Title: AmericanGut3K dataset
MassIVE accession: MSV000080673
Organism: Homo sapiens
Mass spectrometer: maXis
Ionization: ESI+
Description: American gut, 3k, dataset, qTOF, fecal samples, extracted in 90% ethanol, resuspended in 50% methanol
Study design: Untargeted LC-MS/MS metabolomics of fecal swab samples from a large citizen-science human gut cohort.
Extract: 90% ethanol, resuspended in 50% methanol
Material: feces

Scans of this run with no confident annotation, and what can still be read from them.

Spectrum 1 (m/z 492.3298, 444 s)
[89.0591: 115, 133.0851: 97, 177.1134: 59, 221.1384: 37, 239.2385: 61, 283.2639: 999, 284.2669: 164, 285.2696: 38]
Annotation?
Ion formula probably C28H46NO6+. A better scan would help confirm this.
Annotated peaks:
  283.2639 C18H35O2+

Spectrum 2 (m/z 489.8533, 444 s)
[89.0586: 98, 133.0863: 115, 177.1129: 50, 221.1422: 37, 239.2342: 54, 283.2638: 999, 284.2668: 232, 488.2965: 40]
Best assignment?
Fragments with one fitting formula: 89.0586 C4H9O2+.

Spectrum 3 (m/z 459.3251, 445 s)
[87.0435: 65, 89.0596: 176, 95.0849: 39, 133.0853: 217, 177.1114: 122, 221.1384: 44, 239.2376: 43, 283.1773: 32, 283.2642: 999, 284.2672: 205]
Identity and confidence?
Ion formula probably C30H44NaO2+. Another ion of the same compound would help confirm this.
Annotated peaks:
  87.0435 C4H7O2+
  239.2376 C16H31O+
  283.2642 C18H35O2+ loss of C12H9Na

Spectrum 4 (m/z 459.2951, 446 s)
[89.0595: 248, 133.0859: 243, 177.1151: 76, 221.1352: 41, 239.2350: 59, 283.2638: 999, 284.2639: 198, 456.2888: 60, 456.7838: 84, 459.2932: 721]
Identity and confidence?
Ion formula probably C24H43O8+. A better scan would help confirm this.
Annotated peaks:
  89.0595 C4H9O2+
  239.2350 C16H31O+
  283.2638 C18H35O2+ loss of C6H8O6
  459.2932 C24H43O8+ (precursor)

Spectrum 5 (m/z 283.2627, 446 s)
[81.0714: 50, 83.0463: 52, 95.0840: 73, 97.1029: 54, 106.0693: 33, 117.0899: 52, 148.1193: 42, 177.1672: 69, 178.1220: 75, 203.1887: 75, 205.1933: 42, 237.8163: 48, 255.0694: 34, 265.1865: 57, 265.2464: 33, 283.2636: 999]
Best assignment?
Likely formula C18H34O2 ([M+H]+, ion C18H35O2+).

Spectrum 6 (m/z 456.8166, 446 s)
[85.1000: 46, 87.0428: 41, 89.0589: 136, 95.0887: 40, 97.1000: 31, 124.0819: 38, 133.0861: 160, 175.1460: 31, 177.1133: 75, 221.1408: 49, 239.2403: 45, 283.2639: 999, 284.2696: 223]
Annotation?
Fragments with one fitting formula: 89.0589 C4H9O2+.

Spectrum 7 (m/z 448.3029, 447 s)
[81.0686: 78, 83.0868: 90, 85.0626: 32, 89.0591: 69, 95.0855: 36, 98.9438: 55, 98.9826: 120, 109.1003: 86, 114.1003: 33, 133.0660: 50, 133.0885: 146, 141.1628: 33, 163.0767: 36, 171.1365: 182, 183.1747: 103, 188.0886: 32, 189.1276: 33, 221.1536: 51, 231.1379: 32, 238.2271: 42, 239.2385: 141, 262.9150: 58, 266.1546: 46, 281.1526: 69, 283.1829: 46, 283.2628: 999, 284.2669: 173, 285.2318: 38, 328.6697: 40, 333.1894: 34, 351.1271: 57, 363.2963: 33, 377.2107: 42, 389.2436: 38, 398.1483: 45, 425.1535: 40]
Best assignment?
Ion formula probably C26H42NO5+. A better scan would help confirm this.
Annotated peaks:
  109.1003 C8H13+
  171.1365 C10H19O2+
  183.1747 C12H23O+
  221.1536 C14H21O2+
  283.2628 C18H35O2+ loss of C8H7NO3

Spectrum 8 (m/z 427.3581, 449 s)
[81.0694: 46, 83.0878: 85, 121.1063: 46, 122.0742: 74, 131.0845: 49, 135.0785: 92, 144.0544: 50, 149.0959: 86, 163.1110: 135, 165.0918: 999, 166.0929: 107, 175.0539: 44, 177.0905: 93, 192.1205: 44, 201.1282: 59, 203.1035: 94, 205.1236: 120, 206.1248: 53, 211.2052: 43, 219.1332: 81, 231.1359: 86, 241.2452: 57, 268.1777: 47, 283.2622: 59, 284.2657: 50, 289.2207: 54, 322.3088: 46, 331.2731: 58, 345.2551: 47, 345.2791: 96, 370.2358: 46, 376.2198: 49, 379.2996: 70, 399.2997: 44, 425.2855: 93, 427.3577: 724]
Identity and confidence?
Ion formula probably C29H47O2+. A better scan would help confirm this.

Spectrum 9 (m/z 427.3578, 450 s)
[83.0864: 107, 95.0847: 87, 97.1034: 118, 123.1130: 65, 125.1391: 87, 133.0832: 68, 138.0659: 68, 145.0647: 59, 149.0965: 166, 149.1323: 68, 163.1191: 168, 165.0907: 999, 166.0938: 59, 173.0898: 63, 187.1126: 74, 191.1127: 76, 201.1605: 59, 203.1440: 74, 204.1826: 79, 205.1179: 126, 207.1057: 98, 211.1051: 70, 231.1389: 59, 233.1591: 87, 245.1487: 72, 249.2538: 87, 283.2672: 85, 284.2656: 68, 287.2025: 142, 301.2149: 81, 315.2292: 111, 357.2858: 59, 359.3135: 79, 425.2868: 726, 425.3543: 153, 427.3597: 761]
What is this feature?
Fragments with one fitting formula: 149.1323 C11H17+, 149.0965 C10H13O+, 95.0847 C7H11+, 83.0864 C6H11+.

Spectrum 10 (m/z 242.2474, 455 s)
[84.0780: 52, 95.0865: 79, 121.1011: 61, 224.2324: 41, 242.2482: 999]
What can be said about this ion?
Ion formula probably C15H32NO+. A better scan would help confirm this.

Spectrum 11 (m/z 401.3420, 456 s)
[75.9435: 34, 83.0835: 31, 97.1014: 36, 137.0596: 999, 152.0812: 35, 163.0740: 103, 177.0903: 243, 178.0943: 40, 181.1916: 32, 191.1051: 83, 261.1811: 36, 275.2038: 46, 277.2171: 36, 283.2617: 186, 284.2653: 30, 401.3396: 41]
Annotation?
Likely formula C27H44O2 ([M+H]+, ion C27H45O2+).
Structure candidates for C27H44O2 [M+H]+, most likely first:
  CC(=CCCC(C)CCCC1(C)CCc2cc(O)cc(C)c2O1)CCCC(C)C, p=30%
  C=C(CCCC(C)CCCC(C)CCCC(C)C)CCC1=CC(=O)C=C(C)C1=O, p=3%
  other, p=67%
Annotated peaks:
  137.0596 C8H9O2+
  163.0740 C10H11O2+
  177.0903 C11H13O2+
  191.1051 C12H15O2+
  283.2617 C18H35O2+ loss of C9H10
  401.3396 C27H45O2+ (precursor)

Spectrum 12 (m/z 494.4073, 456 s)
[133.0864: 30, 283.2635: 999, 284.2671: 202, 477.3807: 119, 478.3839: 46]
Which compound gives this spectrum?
Ion formula C26H56NO7+; adduct and structure open. Some main peaks are unassigned, so the spectrum may be mixed.

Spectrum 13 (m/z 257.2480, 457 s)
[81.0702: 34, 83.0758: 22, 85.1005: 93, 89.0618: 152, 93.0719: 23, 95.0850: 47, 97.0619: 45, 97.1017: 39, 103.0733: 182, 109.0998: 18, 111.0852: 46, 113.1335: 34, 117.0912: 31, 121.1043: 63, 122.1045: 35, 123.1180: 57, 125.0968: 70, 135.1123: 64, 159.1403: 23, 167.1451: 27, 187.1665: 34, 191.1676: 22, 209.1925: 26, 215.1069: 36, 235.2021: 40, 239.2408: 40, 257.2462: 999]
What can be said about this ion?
Likely formula C16H32O2 ([M+H]+, ion C16H33O2+).

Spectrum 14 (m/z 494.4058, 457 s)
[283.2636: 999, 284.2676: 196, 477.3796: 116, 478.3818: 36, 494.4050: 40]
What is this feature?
Ion formula C26H56NO7+; adduct and structure open. Some main peaks are unassigned, so the spectrum may be mixed.

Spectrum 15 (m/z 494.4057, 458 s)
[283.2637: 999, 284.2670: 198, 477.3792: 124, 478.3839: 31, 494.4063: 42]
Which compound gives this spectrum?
Ion formula C26H56NO7+; adduct and structure open. Some main peaks are unassigned, so the spectrum may be mixed.
